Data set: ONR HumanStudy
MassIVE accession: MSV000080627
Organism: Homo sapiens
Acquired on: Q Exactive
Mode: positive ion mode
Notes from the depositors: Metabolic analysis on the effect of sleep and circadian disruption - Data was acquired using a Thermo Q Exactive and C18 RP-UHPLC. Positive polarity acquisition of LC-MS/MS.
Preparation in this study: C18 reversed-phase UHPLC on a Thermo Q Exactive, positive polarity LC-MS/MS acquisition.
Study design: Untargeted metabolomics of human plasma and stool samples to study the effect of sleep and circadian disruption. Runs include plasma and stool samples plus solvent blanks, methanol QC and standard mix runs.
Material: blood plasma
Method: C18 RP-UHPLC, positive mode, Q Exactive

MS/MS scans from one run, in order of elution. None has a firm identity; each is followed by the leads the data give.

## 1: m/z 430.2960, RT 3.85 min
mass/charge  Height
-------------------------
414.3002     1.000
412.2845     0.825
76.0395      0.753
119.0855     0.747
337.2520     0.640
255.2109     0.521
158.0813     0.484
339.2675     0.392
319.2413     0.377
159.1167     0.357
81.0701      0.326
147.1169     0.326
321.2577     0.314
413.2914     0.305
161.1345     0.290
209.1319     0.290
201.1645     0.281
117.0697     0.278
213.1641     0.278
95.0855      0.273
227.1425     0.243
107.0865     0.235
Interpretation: Main product ions: 412.2845 C26H38NO3+, 337.2520 C24H33O+, 255.2109 C19H27+, 158.0813 C7H12NO3+, 119.0855 C9H11+, 76.0395 C2H6NO2+. The ion is C26H40NO4+. Confidence 0.97.

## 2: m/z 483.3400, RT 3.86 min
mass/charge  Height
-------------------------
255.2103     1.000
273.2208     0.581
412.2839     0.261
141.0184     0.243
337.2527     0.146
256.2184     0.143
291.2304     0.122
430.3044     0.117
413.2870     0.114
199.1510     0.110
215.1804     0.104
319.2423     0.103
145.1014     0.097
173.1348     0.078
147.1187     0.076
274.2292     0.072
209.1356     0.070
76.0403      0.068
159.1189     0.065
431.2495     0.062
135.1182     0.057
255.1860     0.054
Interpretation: Fragment formulas: 412.2839 C26H38NO3+, 273.2208 C19H29O+, 255.2103 C19H27+, 141.0184 C6H5O4+. Tentative composition C26H47N2O6+. Confidence 0.58.

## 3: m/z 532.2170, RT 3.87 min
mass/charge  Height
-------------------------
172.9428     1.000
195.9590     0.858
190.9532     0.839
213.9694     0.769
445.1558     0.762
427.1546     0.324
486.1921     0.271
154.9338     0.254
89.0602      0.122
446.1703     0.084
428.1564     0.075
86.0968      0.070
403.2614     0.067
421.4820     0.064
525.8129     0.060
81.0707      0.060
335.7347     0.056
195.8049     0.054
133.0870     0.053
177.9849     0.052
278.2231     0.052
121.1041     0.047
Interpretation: By mass alone: 89.0602 C4H9O2+, 86.0968 C5H12N+, 81.0707 C6H9+.

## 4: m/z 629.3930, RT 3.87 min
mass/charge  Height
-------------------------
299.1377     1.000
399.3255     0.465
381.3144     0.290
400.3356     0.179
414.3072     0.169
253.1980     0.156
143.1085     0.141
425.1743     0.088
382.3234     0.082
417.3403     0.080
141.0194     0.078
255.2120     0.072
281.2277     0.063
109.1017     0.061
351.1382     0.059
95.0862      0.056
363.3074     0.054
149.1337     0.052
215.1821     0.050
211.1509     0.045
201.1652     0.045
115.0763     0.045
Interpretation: By mass alone: 109.1017 C8H13+, 95.0862 C7H11+.

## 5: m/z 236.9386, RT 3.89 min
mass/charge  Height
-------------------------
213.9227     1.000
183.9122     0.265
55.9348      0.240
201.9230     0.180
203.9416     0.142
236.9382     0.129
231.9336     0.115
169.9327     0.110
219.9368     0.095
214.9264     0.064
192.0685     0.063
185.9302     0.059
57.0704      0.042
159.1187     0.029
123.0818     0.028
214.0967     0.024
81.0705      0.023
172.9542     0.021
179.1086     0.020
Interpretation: Reads as inorganic or metal-containing ion. Confidence 0.80.

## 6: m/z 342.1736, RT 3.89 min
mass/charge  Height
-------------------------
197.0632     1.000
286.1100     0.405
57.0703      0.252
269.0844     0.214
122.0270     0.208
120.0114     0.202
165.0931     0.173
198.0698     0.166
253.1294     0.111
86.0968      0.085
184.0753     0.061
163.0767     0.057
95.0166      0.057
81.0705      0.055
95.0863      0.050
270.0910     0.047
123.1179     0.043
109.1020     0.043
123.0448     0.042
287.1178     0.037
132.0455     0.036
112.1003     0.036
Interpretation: Peaks explained: 286.1100 C13H20NO4S+, 269.0844 C13H17O4S+, 197.0632 C10H13O2S+, 122.0270 C3H8NO2S+, 120.0114 C3H6NO2S+, 57.0703 C4H9+. C17H28NO4S+; most likely C17H27NO4S as [M+H]+. No structure assigned. Likely class: Carboxylic acids and derivatives. Confidence 0.77.
Structure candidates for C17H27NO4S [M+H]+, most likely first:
CC(C)(C)c1cc(C(C)(C)C)c(SCC(N)C(=O)O)c(O)c1O, p=0.09
CC(C)(C)c1cc(O)c(C(C)(C)C)c(SCC(N)C(=O)O)c1O (in silico), p=0.03
none of these, p=0.88

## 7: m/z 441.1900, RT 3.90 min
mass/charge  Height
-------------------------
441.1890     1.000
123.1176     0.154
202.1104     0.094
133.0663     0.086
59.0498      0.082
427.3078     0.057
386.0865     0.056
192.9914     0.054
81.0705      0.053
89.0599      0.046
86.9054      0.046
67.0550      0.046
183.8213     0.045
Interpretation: The ion is C23H30NaO7+. Another ion of the same compound would help confirm this.

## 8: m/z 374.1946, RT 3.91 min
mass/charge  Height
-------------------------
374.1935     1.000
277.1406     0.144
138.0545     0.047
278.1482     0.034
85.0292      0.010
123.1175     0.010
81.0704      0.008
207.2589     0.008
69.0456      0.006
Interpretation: Assigned ions: 277.1406 C14H22NaO4+, 138.0545 C7H8NO2+, 123.1175 C9H15+, 85.0292 C4H5O2+. C19H29NNaO5+; most likely C19H29NO5 as [M+Na]+. No structure assigned. Confidence 0.88.

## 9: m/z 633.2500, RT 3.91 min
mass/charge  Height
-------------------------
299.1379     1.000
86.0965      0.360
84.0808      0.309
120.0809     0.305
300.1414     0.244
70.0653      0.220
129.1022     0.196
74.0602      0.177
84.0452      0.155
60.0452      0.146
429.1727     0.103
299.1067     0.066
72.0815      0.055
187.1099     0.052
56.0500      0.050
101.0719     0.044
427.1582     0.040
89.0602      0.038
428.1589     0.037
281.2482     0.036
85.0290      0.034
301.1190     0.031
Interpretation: By mass alone: 120.0809 C8H10N+, 86.0965 C5H12N+, 84.0808 C5H10N+, 74.0602 C3H8NO+, 70.0653 C4H8N+.

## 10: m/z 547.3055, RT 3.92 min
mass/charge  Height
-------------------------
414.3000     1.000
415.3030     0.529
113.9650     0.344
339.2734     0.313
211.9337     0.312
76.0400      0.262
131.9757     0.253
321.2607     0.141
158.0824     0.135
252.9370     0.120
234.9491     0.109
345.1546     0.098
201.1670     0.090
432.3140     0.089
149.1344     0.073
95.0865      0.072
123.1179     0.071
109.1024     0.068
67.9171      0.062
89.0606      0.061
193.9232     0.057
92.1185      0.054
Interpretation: Assigned ions: 415.3030 C23H43O6+, 339.2734 C21H39OS+, 113.9650 C3NO2S+, 76.0400 C2H6NO2+. C26H47N2O8S+; most likely C26H43NO8S as [M+NH4]+. No structure assigned. Confidence 0.95.
Structure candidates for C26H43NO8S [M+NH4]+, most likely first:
CC(CCC(=O)NCC(=O)O)C1CCC2C3C(O)CC4CC(OS(=O)(=O)O)CCC4(C)C3CCC12C, p=0.13
glycochenodeoxycholic acid 7-sulfate, CC(CCC(=O)NCC(=O)O)C1CCC2C3C(OS(=O)(=O)O)CC4CC(O)CCC4(C)C3CCC12C, p=0.07
glycodeoxycholic acid 3-sulfate, CC(CCC(=O)NCC(=O)O)C1CCC2C3CCC4CC(OS(=O)(=O)O)CCC4(C)C3CC(O)C12C, p=0.04
none of these, p=0.76

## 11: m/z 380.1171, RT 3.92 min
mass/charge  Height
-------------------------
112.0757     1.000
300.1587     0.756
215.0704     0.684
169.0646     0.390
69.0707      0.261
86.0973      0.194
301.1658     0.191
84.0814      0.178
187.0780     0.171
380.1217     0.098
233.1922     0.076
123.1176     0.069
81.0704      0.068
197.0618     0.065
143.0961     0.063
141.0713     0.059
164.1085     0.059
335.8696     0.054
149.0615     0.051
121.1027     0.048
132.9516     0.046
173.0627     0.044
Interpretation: Fragment formulas: 300.1587 C18H22NO3+, 112.0757 C6H10NO+. C18H22NO6S+; most likely C18H21NO6S as [M+H]+. No structure assigned. Confidence 0.71.
Structure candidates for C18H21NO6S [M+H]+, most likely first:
O=C(C=CC=CC=Cc1ccc(OS(=O)(=O)O)c(O)c1)N1CCCCC1 (in silico), p=0.05
O=C(C=CC=CC=Cc1ccc(O)c(OS(=O)(=O)O)c1)N1CCCCC1 (in silico), p=0.05
none of these, p=0.90

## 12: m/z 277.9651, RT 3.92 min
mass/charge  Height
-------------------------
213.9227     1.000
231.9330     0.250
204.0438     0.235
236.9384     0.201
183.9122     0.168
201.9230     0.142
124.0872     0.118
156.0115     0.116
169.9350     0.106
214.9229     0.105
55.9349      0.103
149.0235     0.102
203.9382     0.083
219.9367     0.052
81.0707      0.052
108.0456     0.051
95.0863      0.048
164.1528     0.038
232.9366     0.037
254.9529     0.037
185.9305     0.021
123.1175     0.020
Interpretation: Reads as inorganic or metal-containing ion. Confidence 0.80.

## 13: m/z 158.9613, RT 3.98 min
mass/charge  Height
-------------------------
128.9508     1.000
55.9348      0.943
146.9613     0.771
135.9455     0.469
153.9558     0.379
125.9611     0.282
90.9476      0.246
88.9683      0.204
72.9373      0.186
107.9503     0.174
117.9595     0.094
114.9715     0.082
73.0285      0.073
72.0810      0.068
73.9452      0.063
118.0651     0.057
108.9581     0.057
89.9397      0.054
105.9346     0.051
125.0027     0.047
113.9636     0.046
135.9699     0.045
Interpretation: Reads as inorganic or metal-containing ion. Confidence 0.80.

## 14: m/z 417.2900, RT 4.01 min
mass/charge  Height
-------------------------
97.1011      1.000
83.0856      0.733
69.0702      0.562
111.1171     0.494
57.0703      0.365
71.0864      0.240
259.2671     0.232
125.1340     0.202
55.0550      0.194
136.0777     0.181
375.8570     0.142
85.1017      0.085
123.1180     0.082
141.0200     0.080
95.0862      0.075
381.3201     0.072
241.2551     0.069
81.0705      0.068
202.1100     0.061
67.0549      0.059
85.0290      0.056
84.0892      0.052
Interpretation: Formula candidates: C28H37N2O+ 0.68. The first would be C28H36N2O as [M+H]+. If C28H37N2O+: main product ions: 97.1011 C7H13+, 83.0856 C6H11+.

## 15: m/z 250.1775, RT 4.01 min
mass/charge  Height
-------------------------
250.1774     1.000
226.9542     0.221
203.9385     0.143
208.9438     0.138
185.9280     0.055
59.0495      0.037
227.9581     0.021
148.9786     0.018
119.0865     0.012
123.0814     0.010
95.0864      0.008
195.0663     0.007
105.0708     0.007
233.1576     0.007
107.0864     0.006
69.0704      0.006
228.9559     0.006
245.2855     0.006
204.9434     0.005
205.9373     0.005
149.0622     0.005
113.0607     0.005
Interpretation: The ion is C13H25NNaO2+. Another ion of the same compound would help confirm this.

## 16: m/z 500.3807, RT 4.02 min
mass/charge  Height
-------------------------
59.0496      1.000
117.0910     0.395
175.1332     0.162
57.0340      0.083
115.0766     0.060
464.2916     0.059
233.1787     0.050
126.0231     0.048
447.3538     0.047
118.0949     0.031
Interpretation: Fragments: 117.0910 C6H13O2+, 59.0496 C3H7O+. [M+NH4]+ of C24H50O9, probably PPG (8), CC(O)COC(C)COC(C)COC(C)COC(C)COC(C)COC(C)COC(C)CO. Likely class: Organooxygen compounds. Confidence 0.71.
Structure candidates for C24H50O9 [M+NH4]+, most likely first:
PPG (8), CC(O)COC(C)COC(C)COC(C)COC(C)COC(C)COC(C)COC(C)CO, p=0.71
CC(O)COC(C)COC(C)COC(C)COCC(C)OCC(C)OCC(C)OCC(C)O, p=0.06
none of these, p=0.23

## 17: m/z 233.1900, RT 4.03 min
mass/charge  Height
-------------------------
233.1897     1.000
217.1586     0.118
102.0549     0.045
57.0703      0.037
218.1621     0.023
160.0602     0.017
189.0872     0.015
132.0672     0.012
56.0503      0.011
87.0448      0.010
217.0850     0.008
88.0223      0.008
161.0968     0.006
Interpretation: Tentative composition C16H25O+. The call may need more than this one scan. Confidence 0.83.
Structure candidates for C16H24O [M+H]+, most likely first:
1-(3,5-ditert-butylphenyl)ethanone, CC(=O)c1cc(C(C)(C)C)cc(C(C)(C)C)c1, p=0.22
none of these, p=0.78

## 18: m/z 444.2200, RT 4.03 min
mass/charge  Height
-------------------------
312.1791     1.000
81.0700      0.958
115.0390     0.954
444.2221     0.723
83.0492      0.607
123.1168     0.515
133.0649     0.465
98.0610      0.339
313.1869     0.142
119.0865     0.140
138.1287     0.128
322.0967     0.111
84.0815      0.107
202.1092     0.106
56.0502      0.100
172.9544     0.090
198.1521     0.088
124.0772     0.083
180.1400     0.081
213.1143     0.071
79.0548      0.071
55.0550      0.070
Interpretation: Losses from the precursor: C5H8O4 to 312.1791. By mass alone: 123.1168 C9H15+, 115.0390 C5H7O3+, 84.0815 C5H10N+, 81.0700 C6H9+, 56.0502 C3H6N+.

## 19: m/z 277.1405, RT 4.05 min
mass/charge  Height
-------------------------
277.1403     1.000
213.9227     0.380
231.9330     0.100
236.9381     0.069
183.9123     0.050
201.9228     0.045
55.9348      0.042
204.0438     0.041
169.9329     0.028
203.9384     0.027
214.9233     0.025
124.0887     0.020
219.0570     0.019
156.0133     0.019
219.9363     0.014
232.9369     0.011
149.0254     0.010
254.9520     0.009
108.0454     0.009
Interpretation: Tentative composition C14H22NaO4+. Another ion of the same compound would help confirm this.

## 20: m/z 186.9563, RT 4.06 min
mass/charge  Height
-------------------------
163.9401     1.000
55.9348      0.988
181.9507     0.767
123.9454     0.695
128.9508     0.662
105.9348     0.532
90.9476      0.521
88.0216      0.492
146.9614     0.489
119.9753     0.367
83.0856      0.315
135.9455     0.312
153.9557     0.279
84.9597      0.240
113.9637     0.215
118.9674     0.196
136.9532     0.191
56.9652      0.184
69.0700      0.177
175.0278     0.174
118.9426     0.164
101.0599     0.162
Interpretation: Reads as inorganic or metal-containing ion. Confidence 0.80.

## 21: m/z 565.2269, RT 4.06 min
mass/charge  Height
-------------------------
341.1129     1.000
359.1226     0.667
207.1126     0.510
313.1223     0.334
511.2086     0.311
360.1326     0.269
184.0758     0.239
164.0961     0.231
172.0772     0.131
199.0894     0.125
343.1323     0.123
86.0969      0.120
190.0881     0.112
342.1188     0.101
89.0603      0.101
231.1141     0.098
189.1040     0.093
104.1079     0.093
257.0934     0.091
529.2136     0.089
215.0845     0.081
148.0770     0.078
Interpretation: By mass alone: 89.0603 C4H9O2+, 86.0969 C5H12N+.

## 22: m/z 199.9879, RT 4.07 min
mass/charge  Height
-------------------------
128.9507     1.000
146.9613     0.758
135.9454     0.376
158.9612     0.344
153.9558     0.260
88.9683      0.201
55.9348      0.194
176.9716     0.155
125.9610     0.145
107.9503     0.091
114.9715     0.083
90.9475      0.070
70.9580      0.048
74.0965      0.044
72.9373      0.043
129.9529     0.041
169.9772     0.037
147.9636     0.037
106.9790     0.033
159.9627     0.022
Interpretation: Reads as inorganic or metal-containing ion. Confidence 0.80.
